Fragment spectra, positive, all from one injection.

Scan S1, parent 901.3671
126.977	3
194.975	60
195.978	4
212.975	8
280.973	100	C5H6NaO12+
281.976	9
298.975	10	C3H7O16+
366.973	34
367.973	5
384.974	6	C6H9O19+
452.971	13
453.970	3
470.967	3
538.966	3
Annotation: [M+Na]+ of C40H62O21, probably CC(O)CC(=O)OC(C)CC(=O)OC(C)CC(=O)OC(C)CC(=O)OC(C)CC(=O)OC(C)CC(=O)OC(C)CC(=O)OC(C)CC(=O)OC(C)CC(=O)OC(C)CC(=O)O. Class: Carboxylic acids and derivatives. This scan alone may not settle the call. Estimated probability 0.72. Retention 2.2 min.
Possible structures for C40H62O21 [M+Na]+ (probability): CC(O)CC(=O)OC(C)CC(=O)OC(C)CC(=O)OC(C)CC(=O)OC(C)CC(=O)OC(C)CC(=O)OC(C)CC(=O)OC(C)CC(=O)OC(C)CC(=O)OC(C)CC(=O)O, p=72%; none of these, p=28%

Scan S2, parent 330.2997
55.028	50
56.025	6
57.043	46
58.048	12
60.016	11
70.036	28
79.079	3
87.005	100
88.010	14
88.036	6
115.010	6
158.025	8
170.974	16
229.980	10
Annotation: Ion formula probably C19H40NO3+. This scan alone may not settle the call. Some main peaks are unassigned, so the spectrum may be mixed. Retention 2.2 min.

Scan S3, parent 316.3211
55.042	9
56.050	9	C3H6N+
57.071	93	C4H9+
58.066	8	C3H8N+
68.052	12
69.069	5	C5H9+
70.066	100	C4H8N+
74.058	3
76.025	5
86.057	8
88.076	8	C4H10NO+
102.086	7
Annotation: [M+H]+ of C19H41NO2; a weak lead is 2-[2-hydroxyethyl(pentadecyl)amino]ethanol, CCCCCCCCCCCCCCCN(CCO)CCO or something close to it. Estimated probability 0.55. Retention 2.4 min.
Possible structures for C19H41NO2 [M+H]+ (probability): 2-[2-hydroxyethyl(pentadecyl)amino]ethanol, CCCCCCCCCCCCCCCN(CCO)CCO, p=55%; none of these, p=45%

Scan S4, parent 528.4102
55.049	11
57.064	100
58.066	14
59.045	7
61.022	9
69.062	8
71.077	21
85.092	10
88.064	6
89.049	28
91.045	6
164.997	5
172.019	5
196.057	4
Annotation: Ion formula probably C26H58NO9+. This scan alone may not settle the call. Some main peaks are unassigned, so the spectrum may be mixed. Retention 2.4 min.

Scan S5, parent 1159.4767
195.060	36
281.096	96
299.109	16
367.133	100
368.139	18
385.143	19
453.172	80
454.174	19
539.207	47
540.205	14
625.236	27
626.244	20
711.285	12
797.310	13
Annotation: C52H80NaO27+; most likely C52H80O27 as [M+Na]+. No structure assigned. Estimated probability 0.83. Retention 2.4 min.
Possible structures for C52H80O27 [M+Na]+ (probability): CC(O)CC(=O)OC(C)CC(=O)OC(C)CC(=O)OC(C)CC(=O)OC(C)CC(=O)OC(C)CC(=O)OC(C)CC(=O)OC(C)CC(=O)OC(C)CC(=O)OC(C)CC(=O)OC(C)CC(=O)OC(C)CC(=O)OC(C)CC(=O)O (in silico), p=18%; none of these, p=82%

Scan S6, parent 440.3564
55.055	19	C4H7+
57.070	100	C4H9+
58.071	6
71.085	21	C5H11+
85.101	21	C6H13+
120.975	10
180.076	12
213.060	2
Annotation: C22H50NO7+; most likely C22H46O7 as [M+NH4]+. No structure assigned. Estimated probability 0.82. Retention 2.4 min.
Possible structures for C22H46O7 [M+NH4]+ (probability): CCCCCCCCCCOCCOCCOCCOCCOCCOCCO, p=50%; none of these, p=50%

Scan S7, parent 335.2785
52.077	8
55.054	26	C4H7+
57.069	100	C4H9+
68.047	4
77.036	15
91.052	10
113.035	9
129.072	7
130.069	19
170.075	4
176.933	15
179.052	6
302.992	11
Annotation: C18H39O5+; most likely C18H38O5 as [M+H]+. No structure assigned. Class: Organooxygen compounds. This scan alone may not settle the call. Estimated probability 0.92. Retention 2.4 min.
Possible structures for C18H38O5 [M+H]+ (probability): 2-[2-[2-(2-decoxyethoxy)ethoxy]ethoxy]ethanol, CCCCCCCCCCOCCOCCOCCOCCO, p=42%; 2-[2-[2-[2-(3-methylnonoxy)ethoxy]ethoxy]ethoxy]ethanol, CCCCCCC(C)CCOCCOCCOCCOCCO, p=5%; none of these, p=53%

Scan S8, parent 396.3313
55.053	57	C4H7+
56.053	14
57.068	100	C4H9+
58.075	3
91.051	10
105.067	18
160.129	15
161.941	4
219.082	8
253.107	16
365.202	5
Annotation: C20H46NO6+; most likely C20H42O6 as [M+NH4]+. No structure assigned. This scan alone may not settle the call. Estimated probability 0.71. Retention 2.4 min.
Possible structures for C20H42O6 [M+NH4]+ (probability): 2-[2-[2-[2-(2-decoxyethoxy)ethoxy]ethoxy]ethoxy]ethanol, CCCCCCCCCCOCCOCCOCCOCCOCCO, p=27%; 2-[2-[12-[2-(2-hydroxyethoxy)ethoxy]dodecoxy]ethoxy]ethanol, OCCOCCOCCCCCCCCCCCCOCCOCCO, p=6%; none of these, p=67%

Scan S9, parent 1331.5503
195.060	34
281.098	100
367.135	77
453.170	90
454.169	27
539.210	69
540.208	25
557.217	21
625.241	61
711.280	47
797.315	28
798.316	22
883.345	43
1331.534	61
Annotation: C60H92NaO31+; most likely C60H92O31 as [M+Na]+. No structure assigned. Estimated probability 0.70. Retention 2.5 min.

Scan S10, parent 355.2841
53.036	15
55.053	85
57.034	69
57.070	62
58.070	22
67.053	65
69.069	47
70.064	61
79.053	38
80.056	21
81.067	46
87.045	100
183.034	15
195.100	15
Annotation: By mass alone: 87.045 C4H7O2+, 70.064 C4H8N+, 69.069 C5H9+, 57.070 C4H9+, 57.034 C3H5O+, 55.053 C4H7+. No formula scored well. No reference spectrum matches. Retention 2.5 min.

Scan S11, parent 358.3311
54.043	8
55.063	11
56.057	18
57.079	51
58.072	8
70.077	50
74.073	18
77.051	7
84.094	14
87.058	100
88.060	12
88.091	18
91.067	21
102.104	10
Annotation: Ion formula C21H44NO3+; adduct and structure open. This scan alone may not settle the call. Some main peaks are unassigned, so the spectrum may be mixed. Retention 2.5 min.

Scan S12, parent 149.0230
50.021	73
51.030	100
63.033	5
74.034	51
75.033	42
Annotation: Ion formula probably C8H5O3+. This scan alone may not settle the call. Some main peaks are unassigned, so the spectrum may be mixed. Retention 2.6 min.

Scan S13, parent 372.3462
55.054	9	C4H7+
57.069	100	C4H9+
58.072	6
67.053	12	C5H7+
68.047	6
70.064	10	C4H8N+
73.028	10	C3H5O2+
77.037	6	C6H5+
79.057	6
85.064	12	C5H9O+
88.075	11	C4H10NO+
91.054	7	C7H7+
95.082	8
129.090	6	C7H13O2+
Annotation: Ion formula probably C22H46NO3+. Estimated probability 0.57. Retention 2.6 min.

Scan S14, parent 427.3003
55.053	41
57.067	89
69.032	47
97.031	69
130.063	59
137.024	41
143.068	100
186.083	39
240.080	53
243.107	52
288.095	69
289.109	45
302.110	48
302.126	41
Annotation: By mass alone: 55.053 C4H7+. No formula scored well. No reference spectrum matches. Retention 2.7 min.

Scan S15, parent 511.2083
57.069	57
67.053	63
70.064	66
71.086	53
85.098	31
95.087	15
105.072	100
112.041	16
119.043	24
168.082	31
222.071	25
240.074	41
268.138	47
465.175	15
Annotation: By mass alone: 112.041 C5H6NO2+, 71.086 C5H11+, 70.064 C4H8N+, 57.069 C4H9+. No formula scored well. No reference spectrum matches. Retention 2.7 min.

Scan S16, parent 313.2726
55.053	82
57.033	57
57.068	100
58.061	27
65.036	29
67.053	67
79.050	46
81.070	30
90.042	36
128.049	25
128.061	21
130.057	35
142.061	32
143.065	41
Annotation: Ion formula probably C19H37O3+. Retention 2.8 min.

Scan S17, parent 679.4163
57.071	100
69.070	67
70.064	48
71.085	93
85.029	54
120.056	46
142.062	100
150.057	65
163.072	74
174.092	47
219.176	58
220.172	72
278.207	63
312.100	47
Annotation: By mass alone: 85.029 C4H5O2+, 71.085 C5H11+, 70.064 C4H8N+, 69.070 C5H9+, 57.071 C4H9+. No formula scored well. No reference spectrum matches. Retention 2.8 min.

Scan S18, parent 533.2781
269.094	5	C20H13O+
282.089	7	C20H12NO+
297.102	4	C20H13N2O+
327.143	4
360.130	5
389.160	7	C27H21N2O+
405.133	9
406.132	16
419.143	18
420.143	6
421.163	4
433.150	100	C28H21N2O3+
434.151	20
435.150	10
Annotation: Tentatively 2-Anilino-3-methyl-6-(dibutylamino)fluoran, CCCCN(CCCC)c1ccc2c(c1)Oc1cc(C)c(Nc3ccccc3)cc1C21OC(=O)c2ccccc21 (C35H36N2O3, [M+H]+). Estimated probability 0.58. Retention 2.9 min.
Possible structures for C35H36N2O3 [M+H]+ (probability): 2-Anilino-3-methyl-6-(dibutylamino)fluoran, CCCCN(CCCC)c1ccc2c(c1)Oc1cc(C)c(Nc3ccccc3)cc1C21OC(=O)c2ccccc21, p=58%; none of these, p=42%

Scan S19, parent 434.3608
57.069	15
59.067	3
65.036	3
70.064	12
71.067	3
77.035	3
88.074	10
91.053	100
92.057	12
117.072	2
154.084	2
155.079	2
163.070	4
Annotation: Ranked ion formulas (unconfirmed): C27H48NO3+ 0.79. Top candidate: [M+H]+ of C27H47NO3. Assuming C27H48NO3+: fragment formulas: 91.053 C7H7+, 88.074 C4H10NO+, 70.064 C4H8N+, 57.069 C4H9+. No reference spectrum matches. Retention 2.9 min.

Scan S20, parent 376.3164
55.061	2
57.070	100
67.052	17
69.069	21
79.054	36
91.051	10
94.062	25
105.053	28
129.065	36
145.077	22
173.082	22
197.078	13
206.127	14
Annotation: By mass alone: 105.053 C4H9O3+, 69.069 C5H9+, 57.070 C4H9+. Ranked ion formulas (unconfirmed): C19H42N3O4+ 0.27. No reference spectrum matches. Retention 2.9 min.

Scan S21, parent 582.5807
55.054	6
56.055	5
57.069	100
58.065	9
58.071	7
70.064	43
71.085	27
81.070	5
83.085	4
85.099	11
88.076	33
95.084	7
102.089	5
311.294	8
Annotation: Ranked ion formulas (unconfirmed): C37H76NO3+ 0.74. Top candidate: [M+H]+ of C37H75NO3. Assuming C37H76NO3+: peaks explained: 311.294 C20H39O2+, 95.084 C7H11+, 88.076 C4H10NO+, 85.099 C6H13+, 83.085 C6H11+, 81.070 C6H9+, 71.085 C5H11+, 70.064 C4H8N+, 58.065 C3H8N+, 57.069 C4H9+, 55.054 C4H7+. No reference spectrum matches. Retention 3.1 min.

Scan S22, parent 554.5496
55.055	5	C4H7+
57.070	100	C4H9+
69.069	11	C5H9+
70.065	41
71.066	8
71.084	40	C5H11+
81.070	5	C6H9+
83.086	6	C6H11+
85.100	12	C6H13+
88.075	37
95.083	5
102.090	9
106.082	4
157.894	4
Annotation: Ion formula probably C35H72NO3+. Estimated probability 0.88. Retention 3.1 min.

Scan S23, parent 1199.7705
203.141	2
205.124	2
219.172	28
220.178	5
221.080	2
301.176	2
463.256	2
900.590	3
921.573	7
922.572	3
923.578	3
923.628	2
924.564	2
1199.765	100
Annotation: [M+Na]+ of C73H108O12, probably Antioxidant 1010, CC(C)(C)c1cc(CCC(=O)OCC(COC(=O)CCc2cc(C(C)(C)C)c(O)c(C(C)(C)C)c2)(COC(=O)CCc2cc(C(C)(C)C)c(O)c(C(C)(C)C)c2)COC(=O)CCc2cc(C(C)(C)C)c(O)c(C(C)(C)C)c2)cc(C(C)(C)C)c1O. Class: Carboxylic acids and derivatives. Estimated probability 0.87. Retention 3.4 min.
Possible structures for C73H108O12 [M+Na]+ (probability): Antioxidant 1010, CC(C)(C)c1cc(CCC(=O)OCC(COC(=O)CCc2cc(C(C)(C)C)c(O)c(C(C)(C)C)c2)(COC(=O)CCc2cc(C(C)(C)C)c(O)c(C(C)(C)C)c2)COC(=O)CCc2cc(C(C)(C)C)c(O)c(C(C)(C)C)c2)cc(C(C)(C)C)c1O, p=87%; none of these, p=13%

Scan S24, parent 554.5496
55.053	18	C4H7+
57.070	100	C4H9+
58.074	9
69.068	8	C5H9+
70.064	75
71.085	42	C5H11+
83.083	6
85.100	7	C6H13+
88.075	53
95.085	9	C7H11+
102.090	9
106.084	11
283.269	6
311.295	5	C20H39O2+
Annotation: Ion formula probably C35H72NO3+. Estimated probability 0.88. Retention 3.4 min.

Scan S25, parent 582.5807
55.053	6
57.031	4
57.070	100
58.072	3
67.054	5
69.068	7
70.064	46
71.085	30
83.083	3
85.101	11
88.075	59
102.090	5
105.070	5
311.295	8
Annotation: Ranked ion formulas (unconfirmed): C37H76NO3+ 0.81. Top candidate: [M+H]+ of C37H75NO3. Assuming C37H76NO3+: peaks explained: 311.295 C20H39O2+, 105.070 C8H9+, 102.090 C5H12NO+, 88.075 C4H10NO+, 85.101 C6H13+, 71.085 C5H11+, 70.064 C4H8N+, 67.054 C5H7+, 57.070 C4H9+, 55.053 C4H7+. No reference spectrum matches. Retention 3.5 min.

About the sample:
Sample origin: Antarctic bacteria
Mass spectrometer: Agilent QTOF
Medium: ISP2
Study: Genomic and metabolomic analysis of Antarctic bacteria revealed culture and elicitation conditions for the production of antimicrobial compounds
Tags: Metabolome, Antarctic, Bacteria
